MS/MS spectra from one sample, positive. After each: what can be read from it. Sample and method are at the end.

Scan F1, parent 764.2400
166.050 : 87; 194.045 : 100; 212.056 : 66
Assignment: C30H42N3O20+; most likely C15H19NO10 as [2M+NH4]+. No structure assigned. Another ion of the same compound would help confirm this. Elutes at 122 s.
Peak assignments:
- 166.050 C8H8NO3+
- 194.045 C9H8NO4+
- 212.056 C9H10NO5+

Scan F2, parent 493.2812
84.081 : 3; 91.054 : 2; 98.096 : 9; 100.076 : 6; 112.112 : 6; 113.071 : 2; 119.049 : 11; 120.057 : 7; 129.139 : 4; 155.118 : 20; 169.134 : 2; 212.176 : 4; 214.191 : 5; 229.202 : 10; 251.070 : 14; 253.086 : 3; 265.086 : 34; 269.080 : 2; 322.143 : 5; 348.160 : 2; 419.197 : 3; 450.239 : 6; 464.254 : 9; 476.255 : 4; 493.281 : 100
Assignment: Tentatively O=C1C2c3cc(ccc3OC2c2ccc(O)cc2)C2CC(O)=NCCCN1CCCCNCCCN2 or a related isomer (C28H36N4O4, [M+H]+). Likely class: 2-arylbenzofuran flavonoids. Elutes at 127 s.
Peak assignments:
- 84.081 C5H10N+
- 91.054 C7H7+
- 98.096 C6H12N+
- 100.076 C5H10NO+
- 112.112 C7H14N+
- 113.071 C5H9N2O+
- 119.049 C8H7O+
- 120.057 C8H8O+•
- 129.139 C7H17N2+
- 155.118 C8H15N2O+
- 169.134 C9H17N2O+
- 212.176 C11H22N3O+
- 214.191 C11H24N3O+
- 229.202 C11H25N4O+
- 251.070 C16H11O3+
- 253.086 C16H13O3+
- 265.086 C17H13O3+
- 269.080 C16H13O4+
- 322.143 C20H20NO3+ (C8H17N3O lost)
- 348.160 C22H22NO3+ (C6H15N3O lost)
- 419.197 C25H27N2O4+ (C3H10N2 lost)
- 450.239 C26H32N3O4+ (C2H5N lost)
- 464.254 C27H34N3O4+ (CH3N lost)
- 476.255 C28H34N3O4+ (NH3 lost)
- 493.281 precursor
Possible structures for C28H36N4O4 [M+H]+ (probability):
- O=C1C2c3cc(ccc3OC2c2ccc(O)cc2)C2CC(O)=NCCCN1CCCCNCCCN2: 0.35
- O=C1CC2NCCCNCCCCN(CCCN1)C(=O)C=Cc1ccc(O)c(c1)Oc1ccc2cc1: 0.12
- O=C1CC2NCCCNCCCCN(CCCN1)C(=O)C1c3c(cccc32)OC1c1ccc(O)cc1: 0.11
- O=C1CC2NCCCCNCCCN(CCCN1)C(=O)C1c3cc2ccc3OC1c1ccc(O)cc1: 0.06
- none of these: 0.36

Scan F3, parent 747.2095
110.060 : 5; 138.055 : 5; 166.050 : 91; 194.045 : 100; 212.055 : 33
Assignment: Ion formula probably C30H39N2O20+. Elutes at 122 s.
Peak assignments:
- 110.060 C6H8NO+
- 138.055 C7H8NO2+
- 166.050 C8H8NO3+
- 194.045 C9H8NO4+
- 212.055 C9H10NO5+
Possible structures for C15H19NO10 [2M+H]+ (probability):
- DIMBOA + O-Hex, COc1ccc2c(c1)OC(OC1OC(CO)C(O)C(O)C1O)C(=O)N2O: 0.30
- none of these: 0.70

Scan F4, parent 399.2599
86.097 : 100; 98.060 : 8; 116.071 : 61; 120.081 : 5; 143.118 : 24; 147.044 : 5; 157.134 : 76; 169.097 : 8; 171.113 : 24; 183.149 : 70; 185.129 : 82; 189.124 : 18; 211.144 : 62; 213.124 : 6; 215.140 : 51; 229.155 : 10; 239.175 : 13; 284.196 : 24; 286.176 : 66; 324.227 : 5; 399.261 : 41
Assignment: Tentatively CCC(C)C(N)C(=O)NC(C)C(=O)NC(C(=O)N1CCCC1C(=O)O)C(C)C or a related isomer (C19H34N4O5, [M+H]+). Elutes at 129 s.
Peak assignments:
- 86.097 C5H12N+
- 98.060 C5H8NO+
- 116.071 C5H10NO2+
- 120.081 C8H10N+
- 143.118 C7H15N2O+
- 147.044 C9H7O2+
- 157.134 C8H17N2O+
- 169.097 C8H13N2O2+
- 171.113 C8H15N2O2+
- 183.149 C10H19N2O+
- 185.129 C9H17N2O2+
- 189.124 C8H17N2O3+
- 211.144 C11H19N2O2+ (C8H16N2O3 lost)
- 213.124 C10H17N2O3+ (C9H18N2O2 lost)
- 215.140 C10H19N2O3+ (C9H16N2O2 lost)
- 229.155 C11H21N2O3+ (C8H14N2O2 lost)
- 239.175 C13H23N2O2+ (C6H12N2O3 lost)
- 284.196 C14H26N3O3+ (C5H9NO2 lost)
- 286.176 C13H24N3O4+ (C6H11NO lost)
- 324.227 C17H30N3O3+ (C2H5NO2 lost)
- 399.261 precursor

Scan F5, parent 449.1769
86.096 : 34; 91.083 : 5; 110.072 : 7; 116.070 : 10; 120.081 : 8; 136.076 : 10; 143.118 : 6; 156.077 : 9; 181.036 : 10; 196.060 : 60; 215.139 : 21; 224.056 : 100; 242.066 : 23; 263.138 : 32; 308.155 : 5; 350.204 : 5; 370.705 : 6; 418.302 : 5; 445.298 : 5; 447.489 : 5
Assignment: C18H29N2O11+; most likely C18H25NO11 as [M+NH4]+. No structure assigned. A better scan would help confirm this. Elutes at 125 s.
Peak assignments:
- 86.096 C5H12N+
- 116.070 C5H10NO2+
- 120.081 C8H10N+
- 136.076 C8H10NO+
- 143.118 C7H15N2O+
- 196.060 C9H10NO4+
- 215.139 C10H19N2O3+
- 224.056 C10H10NO5+
- 242.066 C10H12NO6+
- 263.138 C14H19N2O3+ (C4H10O8 lost)

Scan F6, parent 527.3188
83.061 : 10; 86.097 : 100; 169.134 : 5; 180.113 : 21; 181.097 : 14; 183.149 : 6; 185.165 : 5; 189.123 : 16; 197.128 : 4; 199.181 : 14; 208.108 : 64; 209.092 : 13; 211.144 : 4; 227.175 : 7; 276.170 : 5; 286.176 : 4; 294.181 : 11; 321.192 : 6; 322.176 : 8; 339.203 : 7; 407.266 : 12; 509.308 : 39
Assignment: C24H43N6O7+; most likely C24H42N6O7 as [M+H]+. No structure assigned. Elutes at 124 s.
Peak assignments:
- 83.061 C4H7N2+
- 86.097 C5H12N+
- 169.134 C9H17N2O+
- 180.113 C9H14N3O+
- 181.097 C9H13N2O2+
- 183.149 C10H19N2O+
- 185.165 C10H21N2O+
- 189.123 C8H17N2O3+
- 197.128 C10H17N2O2+
- 199.181 C11H23N2O+
- 208.108 C10H14N3O2+
- 209.092 C10H13N2O3+
- 211.144 C11H19N2O2+
- 227.175 C12H23N2O2+
- 276.170 C15H22N3O2+
- 286.176 C13H24N3O4+
- 294.181 C15H24N3O3+
- 322.176 C16H24N3O4+
- 339.203 C16H27N4O4+ (C8H16N2O3 lost)
- 407.266 C21H35N4O4+ (C3H8N2O3 lost)
- 509.308 C24H41N6O6+ (H2O lost)

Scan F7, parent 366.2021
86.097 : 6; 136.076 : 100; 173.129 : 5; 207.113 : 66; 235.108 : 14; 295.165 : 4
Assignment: Tentatively Ala-Tyr-Leu, CC(C)CC(NC(=O)C(Cc1ccc(O)cc1)NC(=O)C(C)N)C(=O)O or a related isomer (C18H27N3O5, [M+H]+). Elutes at 124 s.
Peak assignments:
- 86.097 C5H12N+
- 136.076 C8H10NO+
- 173.129 C8H17N2O2+ (C10H11NO3 lost)
- 207.113 C11H15N2O2+ (C7H13NO3 lost)
- 235.108 C12H15N2O3+ (C6H13NO2 lost)
- 295.165 C15H23N2O4+ (C3H5NO lost)

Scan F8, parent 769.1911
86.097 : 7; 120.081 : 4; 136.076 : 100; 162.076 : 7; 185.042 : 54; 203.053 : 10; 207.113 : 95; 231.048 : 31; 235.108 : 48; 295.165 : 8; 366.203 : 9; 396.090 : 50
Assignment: Ion formula probably C30H38N2NaO20+. Elutes at 123 s.
Peak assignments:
- 86.097 C5H12N+
- 120.081 C8H10N+
- 136.076 C8H10NO+
- 162.076 C6H12NO4+
- 185.042 C6H10NaO5+
- 203.053 C6H12NaO6+
- 366.203 C21H29NNaO3+
Possible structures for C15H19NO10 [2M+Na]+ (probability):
- DIMBOA + O-Hex, COc1ccc2c(c1)OC(OC1OC(CO)C(O)C(O)C1O)C(=O)N2O: 0.30
- none of these: 0.70

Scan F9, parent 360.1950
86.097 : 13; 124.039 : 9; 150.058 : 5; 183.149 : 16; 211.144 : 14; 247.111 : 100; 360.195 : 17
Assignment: Tentatively Ile-Pro-Met, CCC(C)C(N)C(=O)N1CCCC1C(=O)NC(CCSC)C(=O)O or a related isomer (C16H29N3O4S, [M+H]+). Elutes at 122 s.
Peak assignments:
- 86.097 C5H12N+
- 124.039 C6H6NO2+
- 150.058 C5H12NO2S+
- 183.149 C10H19N2O+ (C6H11NO3S lost)
- 211.144 C11H19N2O2+ (C5H11NO2S lost)
- 247.111 C10H19N2O3S+ (C6H11NO lost)
- 360.195 precursor
Possible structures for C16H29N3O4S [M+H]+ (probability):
- Ile-Pro-Met, CCC(C)C(N)C(=O)N1CCCC1C(=O)NC(CCSC)C(=O)O: 0.24
- Leu-Pro-Met, CSCCC(NC(=O)C1CCCN1C(=O)C(N)CC(C)C)C(=O)O: 0.08
- none of these: 0.68

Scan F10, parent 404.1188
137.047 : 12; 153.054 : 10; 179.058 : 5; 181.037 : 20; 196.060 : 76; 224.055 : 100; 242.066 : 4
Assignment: Tentatively COc1ccc2c(c1OC)OC(OC1OC(CO)C(O)C(O)C1O)C(=O)N2O or a related isomer (C16H21NO11, [M+H]+). Elutes at 123 s.
Peak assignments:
- 137.047 C7H7NO2+•
- 153.054 C8H9O3+
- 181.037 C8H7NO4+•
- 196.060 C9H10NO4+
- 224.055 C10H10NO5+ (C6H12O6 lost)
- 242.066 C10H12NO6+ (C6H10O5 lost)
Possible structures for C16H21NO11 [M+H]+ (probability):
- COc1ccc2c(c1OC)OC(OC1OC(CO)C(O)C(O)C1O)C(=O)N2O: 0.58
- COc1cc2c(cc1OC)N(O)C(=O)C(OC1OC(CO)C(O)C(O)C1O)O2 (in silico): 0.03
- none of these: 0.39

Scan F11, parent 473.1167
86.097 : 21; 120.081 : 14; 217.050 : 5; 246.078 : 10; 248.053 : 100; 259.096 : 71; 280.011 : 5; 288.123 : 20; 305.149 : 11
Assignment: Ion formula probably C20H22N2NaO10+. Another ion of the same compound would help confirm this. Elutes at 128 s.
Peak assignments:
- 86.097 C5H12N+
- 120.081 C8H10N+
- 217.050 C12H9O4+
- 248.053 C10H11NNaO5+
- 259.096 C15H15O4+

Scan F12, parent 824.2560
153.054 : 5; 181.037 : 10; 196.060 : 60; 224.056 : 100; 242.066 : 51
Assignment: Ion formula probably C32H46N3O22+. Another ion of the same compound would help confirm this. Elutes at 124 s.
Peak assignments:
- 153.054 C8H9O3+
- 181.037 C8H7NO4+•
- 196.060 C9H10NO4+
- 224.056 C10H10NO5+
- 242.066 C10H12NO6+

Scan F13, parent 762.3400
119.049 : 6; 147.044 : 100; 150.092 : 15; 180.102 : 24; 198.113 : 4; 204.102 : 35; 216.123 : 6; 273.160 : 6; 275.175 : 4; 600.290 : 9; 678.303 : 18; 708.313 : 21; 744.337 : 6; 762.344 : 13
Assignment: Ion formula probably C37H52N3O14+. Elutes at 125 s.
Peak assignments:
- 119.049 C8H7O+
- 147.044 C9H7O2+
- 150.092 C9H12NO+
- 180.102 C10H14NO2+
- 198.113 C10H16NO3+
- 204.102 C12H14NO2+
- 216.123 C10H18NO4+
- 273.160 C16H21N2O2+
- 275.175 C16H23N2O2+
- 600.290 C31H42N3O9+ (C6H10O5 lost)
- 678.303 C36H44N3O10+ (CH8O4 lost)
- 708.313 C37H46N3O11+ (3 H2O lost)
- 744.337 C37H50N3O13+ (H2O lost)
- 762.344 precursor
Possible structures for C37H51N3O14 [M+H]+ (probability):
- O=C(C=Cc1ccc(OC2OC(CO)C(O)C(O)C2O)cc1)NCCCCNCCCNC(=O)C=Cc1ccc(OC2OC(CO)C(O)C(O)C2O)cc1 (in silico): 0.09
- O=C(C=Cc1ccc(O)cc1)NCCCN(CCCCNCC(=O)C(O)C(OC1OC(CO)C(O)C(O)C1O)C(O)CO)C(=O)C=Cc1ccc(O)cc1 (in silico): 0.05
- none of these: 0.86

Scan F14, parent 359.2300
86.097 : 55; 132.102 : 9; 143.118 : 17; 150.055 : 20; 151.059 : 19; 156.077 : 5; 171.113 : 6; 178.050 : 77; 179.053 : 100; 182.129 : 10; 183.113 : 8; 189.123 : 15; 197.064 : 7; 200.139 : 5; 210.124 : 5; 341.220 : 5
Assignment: Ion formula probably C16H31N4O5+. The call may need more than this one scan. Elutes at 118 s.
Peak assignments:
- 86.097 C5H12N+
- 132.102 C6H14NO2+
- 143.118 C7H15N2O+
- 150.055 C8H8NO2+
- 156.077 C6H10N3O2+
- 171.113 C8H15N2O2+ (C8H16N2O3 lost)
- 178.050 C9H8NO3+ (C7H23N3O2 lost)
- 182.129 C9H16N3O+ (C7H15NO4 lost)
- 183.113 C9H15N2O2+ (C7H16N2O3 lost)
- 189.123 C8H17N2O3+ (C8H14N2O2 lost)
- 200.139 C9H18N3O2+ (C7H13NO3 lost)
- 210.124 C10H16N3O2+ (C6H15NO3 lost)
- 341.220 C16H29N4O4+ (H2O lost)

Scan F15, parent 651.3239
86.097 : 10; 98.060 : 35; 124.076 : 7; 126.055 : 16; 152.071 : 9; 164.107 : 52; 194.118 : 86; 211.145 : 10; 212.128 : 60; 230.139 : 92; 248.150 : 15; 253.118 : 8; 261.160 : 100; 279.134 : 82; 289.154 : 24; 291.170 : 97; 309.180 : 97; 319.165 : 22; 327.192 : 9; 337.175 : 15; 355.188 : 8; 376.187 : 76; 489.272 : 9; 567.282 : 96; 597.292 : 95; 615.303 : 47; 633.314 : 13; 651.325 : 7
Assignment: C31H47N4O11+; most likely C31H46N4O11 as [M+H]+. No structure assigned. Elutes at 128 s.
Peak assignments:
- 86.097 C5H12N+
- 98.060 C5H8NO+
- 124.076 C7H10NO+
- 126.055 C6H8NO2+
- 152.071 C8H10NO2+
- 164.107 C10H14NO+
- 194.118 C11H16NO2+
- 211.145 C11H19N2O2+
- 212.128 C11H18NO3+
- 230.139 C11H20NO4+
- 248.150 C11H22NO5+
- 253.118 C12H17N2O4+
- 261.160 C15H21N2O2+
- 279.134 C14H19N2O4+
- 289.154 C16H21N2O3+
- 291.170 C16H23N2O3+
- 309.180 C16H25N2O4+
- 319.165 C17H23N2O4+
- 327.192 C16H27N2O5+
- 337.175 C17H25N2O5+
- 376.187 C19H26N3O5+
- 489.272 C25H37N4O6+ (C6H10O5 lost)
- 597.292 C31H41N4O8+ (3 H2O lost)
- 615.303 C31H43N4O9+ (2 H2O lost)
- 633.314 C31H45N4O10+ (H2O lost)
- 651.325 precursor

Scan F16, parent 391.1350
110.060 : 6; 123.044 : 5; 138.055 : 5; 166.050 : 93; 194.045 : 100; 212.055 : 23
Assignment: [M+NH4]+ of C15H19NO10; probably DIMBOA + O-Hex, COc1ccc2c(c1)OC(OC1OC(CO)C(O)C(O)C1O)C(=O)N2O or a near isomer. Elutes at 122 s.
Peak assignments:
- 110.060 C6H8NO+
- 123.044 C7H7O2+
- 138.055 C7H8NO2+
- 166.050 C8H8NO3+
- 194.045 C9H8NO4+ (C6H15NO6 lost)
- 212.055 C9H10NO5+ (C6H13NO5 lost)
Possible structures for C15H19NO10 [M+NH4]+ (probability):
- DIMBOA + O-Hex, COc1ccc2c(c1)OC(OC1OC(CO)C(O)C(O)C1O)C(=O)N2O: 0.90
- none of these: 0.10

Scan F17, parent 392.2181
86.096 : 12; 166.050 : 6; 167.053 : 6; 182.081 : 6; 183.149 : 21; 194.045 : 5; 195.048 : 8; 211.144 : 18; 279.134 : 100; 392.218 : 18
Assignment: Tentatively Ile-Pro-Tyr, CCC(C)C(N)C(=O)N1CCCC1C(=O)NC(Cc1ccc(O)cc1)C(=O)O or a related isomer (C20H29N3O5, [M+H]+). Elutes at 123 s.
Peak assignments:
- 86.096 C5H12N+
- 166.050 C8H8NO3+
- 182.081 C9H12NO3+
- 183.149 C10H19N2O+
- 194.045 C9H8NO4+ (C11H22N2O lost)
- 211.144 C11H19N2O2+ (C9H11NO3 lost)
- 279.134 C14H19N2O4+ (C6H11NO lost)
- 392.218 precursor
Possible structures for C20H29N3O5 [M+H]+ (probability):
- Ile-Pro-Tyr, CCC(C)C(N)C(=O)N1CCCC1C(=O)NC(Cc1ccc(O)cc1)C(=O)O: 0.19
- Leu-Pro-Tyr, CC(C)CC(N)C(=O)N1CCCC1C(=O)NC(Cc1ccc(O)cc1)C(=O)O: 0.18
- none of these: 0.63

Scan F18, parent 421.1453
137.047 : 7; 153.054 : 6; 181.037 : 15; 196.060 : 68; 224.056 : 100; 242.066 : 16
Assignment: [M+NH4]+ of C16H21NO11; probably COc1ccc2c(c1OC)OC(OC1OC(CO)C(O)C(O)C1O)C(=O)N2O or a near isomer. Elutes at 123 s.
Peak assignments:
- 153.054 C8H9O3+
- 181.037 C8H7NO4+•
- 196.060 C9H10NO4+
- 224.056 C10H10NO5+ (C6H15NO6 lost)
- 242.066 C10H12NO6+ (C6H13NO5 lost)
Possible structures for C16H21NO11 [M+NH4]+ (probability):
- COc1ccc2c(c1OC)OC(OC1OC(CO)C(O)C(O)C1O)C(=O)N2O: 0.72
- none of these: 0.28

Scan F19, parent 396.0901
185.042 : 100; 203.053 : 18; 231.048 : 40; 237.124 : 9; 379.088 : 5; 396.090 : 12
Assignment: [M+Na]+ of C15H19NO10; probably DIMBOA + O-Hex, COc1ccc2c(c1)OC(OC1OC(CO)C(O)C(O)C1O)C(=O)N2O or a near isomer. Elutes at 122 s.
Peak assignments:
- 185.042 C6H10NaO5+
- 203.053 C6H12NaO6+ (C9H7NO4 lost)
- 231.048 C7H12NaO7+ (C8H7NO3 lost)
- 396.090 precursor
Possible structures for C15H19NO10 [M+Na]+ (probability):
- DIMBOA + O-Hex, COc1ccc2c(c1)OC(OC1OC(CO)C(O)C(O)C1O)C(=O)N2O: 0.86
- none of these: 0.14

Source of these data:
Species: Zea mays, Bacillus subtilis
Acquired on: Q-Exactive
Preparation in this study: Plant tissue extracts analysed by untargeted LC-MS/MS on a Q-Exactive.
Material: seed
Time: time point T2
Title: Corn Time Laps II
MassIVE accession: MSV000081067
